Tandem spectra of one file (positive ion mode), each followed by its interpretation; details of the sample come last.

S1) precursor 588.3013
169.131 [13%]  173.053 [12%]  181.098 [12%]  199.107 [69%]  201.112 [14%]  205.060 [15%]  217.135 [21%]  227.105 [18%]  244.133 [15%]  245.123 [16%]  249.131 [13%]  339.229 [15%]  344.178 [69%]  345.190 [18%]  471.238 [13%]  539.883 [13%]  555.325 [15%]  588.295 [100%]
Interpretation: C29H42N5O8+; most likely C29H41N5O8 as [M+H]+. No structure assigned. This scan alone may not settle the call. (p = 0.89). Elutes at 180 s.
Peak formulas, by exact mass: m/z 588.295 C29H42N5O8+ (precursor) | m/z 249.131 C11H21O6+ | m/z 245.123 C9H17N4O4+ | m/z 244.133 C15H18NO2+ | m/z 227.105 C15H15O2+ | m/z 217.135 C13H17N2O+ | m/z 205.060 C10H9N2O3+ | m/z 199.107 C9H15N2O3+ | m/z 181.098 C9H13N2O2+

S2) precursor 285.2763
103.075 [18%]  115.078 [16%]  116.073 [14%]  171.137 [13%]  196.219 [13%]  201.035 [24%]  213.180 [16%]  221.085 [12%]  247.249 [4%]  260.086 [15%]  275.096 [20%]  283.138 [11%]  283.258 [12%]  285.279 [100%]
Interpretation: Ion formula probably C18H37O2+. This scan alone may not settle the call. Elutes at 143 s.

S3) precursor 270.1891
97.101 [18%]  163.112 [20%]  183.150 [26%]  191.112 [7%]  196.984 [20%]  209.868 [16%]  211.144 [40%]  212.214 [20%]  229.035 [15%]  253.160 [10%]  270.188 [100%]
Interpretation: Neutral losses: NH3 to 253.160. Low-mass fragments fit 97.101 C7H13+. Elutes at 84 s.

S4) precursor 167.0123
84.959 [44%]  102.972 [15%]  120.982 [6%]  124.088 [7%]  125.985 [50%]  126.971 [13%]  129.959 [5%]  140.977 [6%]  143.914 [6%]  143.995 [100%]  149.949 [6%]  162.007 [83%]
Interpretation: Probably not a sample metabolite as such: calcium adduct ion, CaC5H7N2O2+. (p = 0.86). Elutes at 600 s.

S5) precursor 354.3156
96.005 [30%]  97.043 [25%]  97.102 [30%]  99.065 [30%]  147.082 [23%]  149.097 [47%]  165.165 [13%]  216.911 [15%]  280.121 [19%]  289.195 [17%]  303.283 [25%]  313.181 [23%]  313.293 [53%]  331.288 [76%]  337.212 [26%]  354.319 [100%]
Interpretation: Low-mass fragments fit 165.165 C12H21+, 97.102 C7H13+. Elutes at 495 s.

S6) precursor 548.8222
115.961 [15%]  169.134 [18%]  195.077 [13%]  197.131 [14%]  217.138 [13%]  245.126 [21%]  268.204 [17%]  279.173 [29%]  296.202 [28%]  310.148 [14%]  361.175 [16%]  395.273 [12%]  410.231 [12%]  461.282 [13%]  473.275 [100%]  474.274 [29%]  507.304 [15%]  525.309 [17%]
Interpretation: Not annotated. Elutes at 229 s.

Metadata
Source: Staphylococcus aureus
Instrument: maXis
Clinical group: atopic dermatitis
Material: bacterial isolate extract
Extract: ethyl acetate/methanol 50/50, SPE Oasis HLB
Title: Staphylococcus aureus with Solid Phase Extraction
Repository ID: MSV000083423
